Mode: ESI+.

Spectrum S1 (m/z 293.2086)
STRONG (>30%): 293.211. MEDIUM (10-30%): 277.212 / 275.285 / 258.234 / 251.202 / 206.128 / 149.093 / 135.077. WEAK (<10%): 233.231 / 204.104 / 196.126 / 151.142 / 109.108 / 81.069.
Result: Tentative composition C18H29O3+. This scan alone may not settle the call. Observed at 398 s.

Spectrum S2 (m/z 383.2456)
STRONG (>30%): 107.069 [C4H11O3+]. MEDIUM (10-30%): 303.287 [C18H39O3+ (loss of SO3)] / 187.027 [C4H11O6S+ (loss of C14H28)]. WEAK (<10%): 324.323 / 304.289 / 108.071 / 89.059 [C4H9O2+].
Result: [M+H]+ of C18H38O6S; probably 2-(2-tetradecoxyethoxy)ethyl hydrogen sulfate, CCCCCCCCCCCCCCOCCOCCOS(=O)(=O)O or a near isomer. Observed at 398 s.
Ranked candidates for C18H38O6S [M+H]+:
  2-(2-tetradecoxyethoxy)ethyl hydrogen sulfate, CCCCCCCCCCCCCCOCCOCCOS(=O)(=O)O 0.74
  something else 0.26

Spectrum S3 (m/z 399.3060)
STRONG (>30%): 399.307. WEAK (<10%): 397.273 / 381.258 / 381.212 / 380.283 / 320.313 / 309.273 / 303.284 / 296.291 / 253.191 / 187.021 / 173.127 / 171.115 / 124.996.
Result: Ion formula C21H44NaO5+; adduct and structure open. Another ion of the same compound would help confirm this. Observed at 399 s.

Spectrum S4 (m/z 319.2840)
STRONG (>30%): 319.283 [C18H39O4+ precursor] / 151.096 [C6H15O4+ (loss of C12H24)]. MEDIUM (10-30%): 299.259 / 133.088 / 89.060. WEAK (<10%): 317.204 / 169.195 [C12H25+ (loss of C6H14O4)] / 152.100 / 150.064 / 134.091 / 111.118 / 107.072 / 100.120 / 85.104.
Result: Likely formula C18H38O4 ([M+H]+, ion C18H39O4+). This scan alone may not settle the call. Observed at 401 s.

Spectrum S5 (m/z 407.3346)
STRONG (>30%): 407.339 [C22H47O6+ precursor] / 239.148 [C10H23O6+ (loss of C12H24)] / 133.086. MEDIUM (10-30%): 325.274 [C20H37O3+ (loss of C2H10O3)] / 257.243 / 240.151 / 177.112 / 89.058 / 85.101 [C6H13+]. WEAK (<10%): 301.274 [C18H37O3+ (loss of C4H10O3)] / 239.233 / 221.139 / 196.132 / 123.124.
Result: [M+H]+ of C22H46O6; probably Laureth-5, CCCCCCCCCCCCOCCOCCOCCOCCOCCO or a near isomer. Class: Organooxygen compounds. Observed at 402 s.
Ranked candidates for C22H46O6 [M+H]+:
  Laureth-5, CCCCCCCCCCCCOCCOCCOCCOCCOCCO 0.43
  CCCCCCC(C)CCCCOCCOCCOCCOCCOCCO 0.04
  CCCCCCCCCC(C)COCCOCCOCCOCCOCCO 0.04
  something else 0.49

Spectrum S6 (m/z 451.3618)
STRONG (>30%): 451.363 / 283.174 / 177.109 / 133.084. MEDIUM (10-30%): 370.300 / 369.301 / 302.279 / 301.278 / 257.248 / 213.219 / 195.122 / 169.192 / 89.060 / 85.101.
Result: Likely formula C24H50O7 ([M+H]+, ion C24H51O7+). Observed at 402 s.

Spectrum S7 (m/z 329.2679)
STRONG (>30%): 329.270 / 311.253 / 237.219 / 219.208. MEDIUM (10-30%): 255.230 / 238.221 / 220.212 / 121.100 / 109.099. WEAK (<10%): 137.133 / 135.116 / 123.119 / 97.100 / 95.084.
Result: Ion formula C19H37O4+; adduct and structure open. This scan alone may not settle the call. Observed at 403 s.

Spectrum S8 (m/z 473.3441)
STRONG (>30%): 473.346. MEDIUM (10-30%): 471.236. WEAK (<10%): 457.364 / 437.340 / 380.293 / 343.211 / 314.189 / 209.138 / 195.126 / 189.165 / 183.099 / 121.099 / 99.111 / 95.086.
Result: Ion formula C24H50NaO7+; adduct and structure open. Another ion of the same compound would help confirm this. Observed at 403 s.

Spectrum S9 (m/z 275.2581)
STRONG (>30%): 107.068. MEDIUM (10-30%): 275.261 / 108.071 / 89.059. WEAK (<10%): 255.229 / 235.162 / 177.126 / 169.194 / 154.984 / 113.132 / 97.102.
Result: Tentative composition C16H35O3+. This scan alone may not settle the call. Much of the strong signal is not assigned to this ion. Observed at 403 s.

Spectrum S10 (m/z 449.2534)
STRONG (>30%): 369.297 [C20H42NaO4+ (loss of SO3)]. MEDIUM (10-30%): 449.256 [C20H42NaO7S+ precursor] / 370.300. WEAK (<10%): 371.304.
Result: Tentatively 2-[2-(2-tetradecoxyethoxy)ethoxy]ethyl hydrogen sulfate, CCCCCCCCCCCCCCOCCOCCOCCOS(=O)(=O)O or a related isomer (C20H42O7S, [M+Na]+). This scan alone may not settle the call. Observed at 404 s.
Ranked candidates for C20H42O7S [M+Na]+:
  2-[2-(2-tetradecoxyethoxy)ethoxy]ethyl hydrogen sulfate, CCCCCCCCCCCCCCOCCOCCOCCOS(=O)(=O)O 0.67
  something else 0.33

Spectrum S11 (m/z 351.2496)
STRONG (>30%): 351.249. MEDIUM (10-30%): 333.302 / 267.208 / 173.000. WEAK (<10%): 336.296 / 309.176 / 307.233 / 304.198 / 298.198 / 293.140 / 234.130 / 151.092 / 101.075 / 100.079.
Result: Ion formula C19H36NaO4+; adduct and structure open. Another ion of the same compound would help confirm this. Observed at 405 s.

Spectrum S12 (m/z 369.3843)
STRONG (>30%): 369.383 [C23H49N2O+ precursor] / 324.323 [C21H42NO+ (loss of C2H7N)]. MEDIUM (10-30%): 325.326. WEAK (<10%): 367.282 / 326.331 / 268.262.
Result: [M+H]+ of C23H48N2O; probably Stearamidopropyl dimethylamine, CCCCCCCCCCCCCCCCCC(=O)NCCCN(C)C or a near isomer. Observed at 405 s.
Ranked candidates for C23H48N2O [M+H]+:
  Stearamidopropyl dimethylamine, CCCCCCCCCCCCCCCCCC(=O)NCCCN(C)C 0.80
  something else 0.20

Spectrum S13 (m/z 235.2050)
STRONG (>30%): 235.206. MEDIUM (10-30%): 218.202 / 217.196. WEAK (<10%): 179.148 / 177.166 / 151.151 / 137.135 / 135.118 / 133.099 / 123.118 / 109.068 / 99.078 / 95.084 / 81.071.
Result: Ion formula C16H27O+; adduct and structure open. Observed at 406 s.

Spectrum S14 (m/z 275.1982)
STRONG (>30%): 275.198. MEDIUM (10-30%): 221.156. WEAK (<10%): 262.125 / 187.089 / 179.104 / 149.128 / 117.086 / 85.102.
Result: Ion formula C16H28NaO2+; adduct and structure open. Another ion of the same compound would help confirm this. Observed at 406 s.

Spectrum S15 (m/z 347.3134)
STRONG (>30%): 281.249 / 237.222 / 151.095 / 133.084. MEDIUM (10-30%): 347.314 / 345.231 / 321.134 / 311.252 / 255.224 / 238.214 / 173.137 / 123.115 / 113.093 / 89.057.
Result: Ion formula C20H43O4+; adduct and structure open. This scan alone may not settle the call. Observed at 406 s.

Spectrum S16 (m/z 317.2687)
STRONG (>30%): 299.257 [C18H35O3+ (loss of H2O)] / 225.220 [C15H29O+ (loss of C3H8O3)]. MEDIUM (10-30%): 317.265 [C18H37O4+ precursor] / 300.256 / 226.227 / 207.211 [C15H27+ (loss of C3H10O4)] / 151.149 [C11H19+ (loss of C7H18O4)] / 111.117 [C8H15+] / 97.101 [C7H13+] / 95.085 [C7H11+]. WEAK (<10%): 243.232 [C15H31O2+ (loss of C3H6O2)] / 208.217 / 110.107 / 109.100 [C8H13+].
Result: Likely the lipid MG 15:0 (C18H36O4, [M+H]+). Observed at 407 s.

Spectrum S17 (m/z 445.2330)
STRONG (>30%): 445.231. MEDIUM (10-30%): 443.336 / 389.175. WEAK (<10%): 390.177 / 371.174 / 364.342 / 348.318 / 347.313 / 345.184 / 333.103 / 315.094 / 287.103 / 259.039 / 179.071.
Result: Tentative composition C20H39NaO7P+. Observed at 407 s.

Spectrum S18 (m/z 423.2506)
STRONG (>30%): 423.252 [C20H40O7P+ precursor] / 180.989 [C4H6O6P+]. MEDIUM (10-30%): 367.189 [C16H32O7P+ (loss of C4H8)] / 349.176 [C16H30O6P+ (loss of C4H10O)] / 311.125 [C12H24O7P+ (loss of C8H16)] / 293.116 / 237.052 [C8H14O6P+ (loss of C12H26O)]. WEAK (<10%): 421.352 / 368.190 / 255.062 / 198.999 [C4H8O7P+] / 181.992 / 162.979 [C4H4O5P+] / 152.994 [C3H6O5P+].
Result: Likely dibutyl 2-dibutoxyphosphorylbutanedioate, CCCCOC(=O)CC(C(=O)OCCCC)P(=O)(OCCCC)OCCCC (C20H39O7P, [M+H]+). Observed at 407 s.
Ranked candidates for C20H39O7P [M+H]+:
  dibutyl 2-dibutoxyphosphorylbutanedioate, CCCCOC(=O)CC(C(=O)OCCCC)P(=O)(OCCCC)OCCCC 0.75
  something else 0.25

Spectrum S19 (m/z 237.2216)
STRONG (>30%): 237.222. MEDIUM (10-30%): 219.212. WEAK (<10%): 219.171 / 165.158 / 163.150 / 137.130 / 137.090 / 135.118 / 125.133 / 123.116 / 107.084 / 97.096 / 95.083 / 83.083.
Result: Ion formula C16H29O+; adduct and structure open. Observed at 407 s.

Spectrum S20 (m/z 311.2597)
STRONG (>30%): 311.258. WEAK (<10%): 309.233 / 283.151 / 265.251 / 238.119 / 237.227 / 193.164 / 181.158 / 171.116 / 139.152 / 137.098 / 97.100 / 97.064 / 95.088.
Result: Tentative composition C19H35O3+. This scan alone may not settle the call. Observed at 408 s.

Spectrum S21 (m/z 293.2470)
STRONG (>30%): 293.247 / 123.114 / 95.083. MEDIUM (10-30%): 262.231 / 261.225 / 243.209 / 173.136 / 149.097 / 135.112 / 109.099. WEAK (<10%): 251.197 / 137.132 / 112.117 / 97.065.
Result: Ion formula C19H33O2+; adduct and structure open. Observed at 410 s.

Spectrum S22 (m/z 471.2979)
STRONG (>30%): 391.340 [C22H47O5+ (loss of SO3)]. MEDIUM (10-30%): 392.344 / 195.122 [C8H19O5+]. WEAK (<10%): 469.317 / 393.361 / 315.222 / 285.274 / 205.192 / 196.125 / 177.107 / 133.086 [C6H13O3+] / 89.058 [C4H9O2+].
Result: Tentative composition C22H47O8S+. Observed at 411 s.
Ranked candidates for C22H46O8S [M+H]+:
  CCCCCCCCCCCCCCOCCOCCOCCOCCOS(=O)(=O)O 0.29
  CCCCCCCCCCCCOCCOCCOCCOCC(CC)OS(=O)(=O)O 0.06
  CCCCCCCCCCOCCCOCCCOCCCOCCCOS(=O)(=O)O 0.05
  something else 0.60

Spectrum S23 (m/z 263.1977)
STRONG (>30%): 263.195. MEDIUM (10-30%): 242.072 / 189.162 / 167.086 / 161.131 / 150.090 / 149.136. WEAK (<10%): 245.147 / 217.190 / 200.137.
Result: Ion formula C15H28NaO2+; adduct and structure open. Another ion of the same compound would help confirm this. Observed at 411 s.

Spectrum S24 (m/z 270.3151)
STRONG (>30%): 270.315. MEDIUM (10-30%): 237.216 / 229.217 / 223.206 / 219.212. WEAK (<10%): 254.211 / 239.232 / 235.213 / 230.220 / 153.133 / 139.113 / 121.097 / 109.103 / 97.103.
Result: Tentative composition C18H40N+. Observed at 412 s.

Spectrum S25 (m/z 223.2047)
STRONG (>30%): 223.205 [C15H27O+ precursor] / 205.194 [C15H25+ (loss of H2O)]. WEAK (<10%): 206.198 / 177.168 / 163.158 / 149.136 / 123.117 [C9H15+ (loss of C6H12O)] / 121.097 / 111.115 [C8H15+ (loss of C7H12O)] / 108.088 / 97.100 [C7H13+ (loss of C8H14O)] / 97.063 / 95.086 [C7H11+ (loss of C8H16O)] / 93.068.
Result: Ion formula C15H27O+; adduct and structure open. This scan alone may not settle the call. Observed at 414 s.

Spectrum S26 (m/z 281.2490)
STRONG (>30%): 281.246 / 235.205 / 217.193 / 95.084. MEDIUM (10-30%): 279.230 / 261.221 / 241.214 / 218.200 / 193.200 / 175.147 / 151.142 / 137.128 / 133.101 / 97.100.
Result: Tentative composition C18H33O2+. Possibly formed in the source. Observed at 417 s.

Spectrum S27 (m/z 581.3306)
STRONG (>30%): 501.376 [C26H54NaO7+ (loss of SO3)]. MEDIUM (10-30%): 502.376 / 255.230 [C16H31O2+]. WEAK (<10%): 503.377 / 256.233.
Result: Likely formula C26H54O10S ([M+Na]+, ion C26H54NaO10S+). Class: Organic sulfuric acids and derivatives. Observed at 417 s.
Ranked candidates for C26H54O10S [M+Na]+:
  CCCCCCCCCCCCCCOCCOCCOCCOCCOCCOCCOS(=O)(=O)O 0.46
  something else 0.54

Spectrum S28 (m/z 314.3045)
STRONG (>30%): 314.304 [C19H40NO2+ precursor] / 254.212 / 132.101 [C6H14NO2+ (loss of C13H26)]. MEDIUM (10-30%): 296.293 [C19H38NO+ (loss of H2O)] / 272.222 / 90.054 [C3H8NO2+]. WEAK (<10%): 297.289 / 268.266 / 255.213 / 184.182 / 149.062 / 137.137 / 133.107 / 111.114.
Result: Likely formula C19H39NO2 ([M+H]+, ion C19H40NO2+). Observed at 418 s.

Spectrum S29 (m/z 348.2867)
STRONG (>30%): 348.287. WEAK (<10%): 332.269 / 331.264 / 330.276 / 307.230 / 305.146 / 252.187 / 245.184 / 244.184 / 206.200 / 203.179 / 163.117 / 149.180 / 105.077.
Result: Ion formula C20H39NNaO2+; adduct and structure open. Another ion of the same compound would help confirm this. Observed at 419 s.

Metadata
Organism: Homo sapiens
MS platform: maXis
Study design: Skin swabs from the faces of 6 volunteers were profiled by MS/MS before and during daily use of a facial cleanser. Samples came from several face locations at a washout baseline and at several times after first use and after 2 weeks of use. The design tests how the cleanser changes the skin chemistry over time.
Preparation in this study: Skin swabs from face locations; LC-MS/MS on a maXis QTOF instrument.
Run details: time: day 14, 24 hours after use; treatment: Colgate facial cleanser; material: facial skin swab
Title: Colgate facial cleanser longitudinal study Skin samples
Tags: Facial cleanser, skin, temporal
